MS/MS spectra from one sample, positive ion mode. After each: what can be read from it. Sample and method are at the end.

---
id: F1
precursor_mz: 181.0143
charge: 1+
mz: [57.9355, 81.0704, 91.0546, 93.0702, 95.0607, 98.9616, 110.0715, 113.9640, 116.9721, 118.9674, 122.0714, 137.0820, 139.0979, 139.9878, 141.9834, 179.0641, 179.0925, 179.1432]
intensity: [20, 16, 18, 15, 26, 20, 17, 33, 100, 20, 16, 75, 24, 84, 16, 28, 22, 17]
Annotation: Reads as inorganic or metal-containing ion. This scan alone may not settle the call. RT = 3.5 min

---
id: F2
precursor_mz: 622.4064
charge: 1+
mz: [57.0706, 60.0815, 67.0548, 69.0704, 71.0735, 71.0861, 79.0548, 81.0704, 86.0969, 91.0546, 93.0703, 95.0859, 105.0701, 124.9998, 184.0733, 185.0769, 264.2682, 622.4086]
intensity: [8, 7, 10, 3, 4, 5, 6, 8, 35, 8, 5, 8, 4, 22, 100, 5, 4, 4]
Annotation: Probably PC 23:1;O, C31H60NO9P, as [M+H]+. RT = 3.5 min.
Assigned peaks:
- 57.0706 = C4H9+
- 60.0815 = C3H10N+
- 67.0548 = C5H7+
- 71.0861 = C5H11+
- 79.0548 = C6H7+
- 81.0704 = C6H9+
- 86.0969 = C5H12N+
- 91.0546 = C7H7+
- 93.0703 = C7H9+
- 95.0859 = C7H11+
- 105.0701 = C8H9+
- 124.9998 = C2H6O4P+
- 184.0733 = C5H15NO4P+
- 622.4086 = C31H61NO9P+ (precursor)

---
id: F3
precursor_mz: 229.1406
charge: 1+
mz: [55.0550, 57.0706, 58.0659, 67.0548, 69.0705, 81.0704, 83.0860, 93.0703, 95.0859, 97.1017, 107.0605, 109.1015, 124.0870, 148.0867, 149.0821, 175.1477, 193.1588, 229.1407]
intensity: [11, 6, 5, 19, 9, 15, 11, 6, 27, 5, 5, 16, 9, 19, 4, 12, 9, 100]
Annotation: Ion C10H22NaO4+, likely [M+Na]+ of C10H22O4; structure open. This ion alone may not settle the call. RT = 3.5 min.
Assigned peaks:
- 55.0550 = C4H7+
- 57.0706 = C4H9+
- 67.0548 = C5H7+
- 69.0705 = C5H9+
- 81.0704 = C6H9+
- 83.0860 = C6H11+
- 93.0703 = C7H9+
- 95.0859 = C7H11+
- 97.1017 = C7H13+
- 109.1015 = C8H13+
- 149.0821 = C6H13O4+ (C4H9Na lost)
- 229.1407 = C10H22NaO4+ (precursor)

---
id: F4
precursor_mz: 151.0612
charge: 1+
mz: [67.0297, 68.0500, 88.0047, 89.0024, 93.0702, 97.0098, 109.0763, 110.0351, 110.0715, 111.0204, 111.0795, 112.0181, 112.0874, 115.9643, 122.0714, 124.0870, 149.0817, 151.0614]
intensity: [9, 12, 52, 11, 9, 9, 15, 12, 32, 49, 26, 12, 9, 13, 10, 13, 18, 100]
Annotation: Ion formula probably C6H7N4O+. This spectrum alone may not be enough to confirm it. RT = 3.5 min

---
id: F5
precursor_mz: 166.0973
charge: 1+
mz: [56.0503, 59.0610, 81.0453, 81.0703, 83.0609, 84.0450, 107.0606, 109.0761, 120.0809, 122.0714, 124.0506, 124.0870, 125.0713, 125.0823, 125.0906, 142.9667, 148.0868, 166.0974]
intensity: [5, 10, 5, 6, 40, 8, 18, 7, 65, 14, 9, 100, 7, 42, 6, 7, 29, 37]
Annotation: Ion C8H12N3O+, likely [M+H]+ of C8H11N3O; structure open. RT = 3.5 min.
Structure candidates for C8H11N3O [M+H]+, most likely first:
- N-(2,5-dimethylpyrimidin-4-yl)acetamide, CC(=O)Nc1nc(C)ncc1C (in silico): 0.09
- CC(=O)Nc1cnc(C)nc1C (in silico): 0.04
- CC(=O)Nc1nc(C)cnc1C (in silico): 0.04
- something else: 0.83
Assigned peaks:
- 56.0503 = C3H6N+
- 59.0610 = C2H7N2+
- 81.0453 = C4H5N2+ (C4H7NO lost)
- 81.0703 = C6H9+ (C2H3N3O lost)
- 83.0609 = C4H7N2+ (C4H5NO lost)
- 84.0450 = C4H6NO+ (C4H6N2 lost)
- 107.0606 = C6H7N2+ (C2H5NO lost)
- 109.0761 = C6H9N2+ (C2H3NO lost)
- 122.0714 = C6H8N3+ (C2H4O lost)
- 124.0506 = C5H6N3O+ (C3H6 lost)
- 124.0870 = C6H10N3+ (C2H2O lost)
- 125.0713 = C6H9N2O+ (C2H3N lost)
- 148.0868 = C8H10N3+ (H2O lost)
- 166.0974 = C8H12N3O+ (precursor)

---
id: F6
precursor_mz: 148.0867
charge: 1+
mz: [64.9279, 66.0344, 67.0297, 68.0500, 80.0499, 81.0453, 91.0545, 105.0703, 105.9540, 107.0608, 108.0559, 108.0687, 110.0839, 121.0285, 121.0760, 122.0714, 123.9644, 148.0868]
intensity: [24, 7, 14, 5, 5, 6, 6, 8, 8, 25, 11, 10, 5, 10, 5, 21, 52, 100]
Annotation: Ion formula probably C8H10N3+. RT = 3.5 min.
Assigned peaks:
- 66.0344 = C4H4N+ (C4H6N2 lost)
- 67.0297 = C3H3N2+ (C5H7N lost)
- 68.0500 = C4H6N+ (C4H4N2 lost)
- 80.0499 = C5H6N+ (C3H4N2 lost)
- 81.0453 = C4H5N2+ (C4H5N lost)
- 91.0545 = C7H7+ (CH3N3 lost)
- 107.0608 = C6H7N2+ (C2H3N lost)
- 108.0559 = C5H6N3+ (C3H4 lost)
- 108.0687 = C6H8N2+•
- 121.0760 = C7H9N2+ (HCN lost)
- 122.0714 = C6H8N3+ (C2H2 lost)
- 148.0868 = C8H10N3+ (precursor)

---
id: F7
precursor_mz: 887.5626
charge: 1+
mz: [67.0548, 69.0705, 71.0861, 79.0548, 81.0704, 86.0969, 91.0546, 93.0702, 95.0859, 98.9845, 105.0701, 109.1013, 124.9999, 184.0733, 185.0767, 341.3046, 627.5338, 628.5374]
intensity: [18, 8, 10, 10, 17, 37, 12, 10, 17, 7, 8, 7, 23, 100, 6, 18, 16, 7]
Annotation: Fragments with one fitting formula: 109.1013 C8H13+, 105.0701 C8H9+, 95.0859 C7H11+, 93.0702 C7H9+, 91.0546 C7H7+, 86.0969 C5H12N+, 81.0704 C6H9+, 79.0548 C6H7+, 71.0861 C5H11+, 69.0705 C5H9+, 67.0548 C5H7+. No formula scored well. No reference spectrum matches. RT = 3.5 min

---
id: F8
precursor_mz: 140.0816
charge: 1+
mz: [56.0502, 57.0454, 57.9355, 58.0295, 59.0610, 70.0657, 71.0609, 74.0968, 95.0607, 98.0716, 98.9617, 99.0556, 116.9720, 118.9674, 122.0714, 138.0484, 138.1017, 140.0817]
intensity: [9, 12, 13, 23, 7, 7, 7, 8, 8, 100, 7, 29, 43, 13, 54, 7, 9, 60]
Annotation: Ion C6H10N3O+, likely [M+H]+ of C6H9N3O; structure open. RT = 3.4 min.
Assigned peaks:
- 56.0502 = C3H6N+ (C3H4N2O lost)
- 57.0454 = C2H5N2+ (C4H5NO lost)
- 58.0295 = C2H4NO+ (C4H6N2 lost)
- 59.0610 = C2H7N2+ (C4H3NO lost)
- 70.0657 = C4H8N+ (C2H2N2O lost)
- 71.0609 = C3H7N2+ (C3H3NO lost)
- 95.0607 = C5H7N2+ (CH3NO lost)
- 98.0716 = C4H8N3+ (C2H2O lost)
- 99.0556 = C4H7N2O+ (C2H3N lost)
- 122.0714 = C6H8N3+ (H2O lost)
- 140.0817 = C6H10N3O+ (precursor)

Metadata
Mass spectrometer: Q Exactive
Run type: blank
Method: C8 column, positive mode, Q Exactive
Study: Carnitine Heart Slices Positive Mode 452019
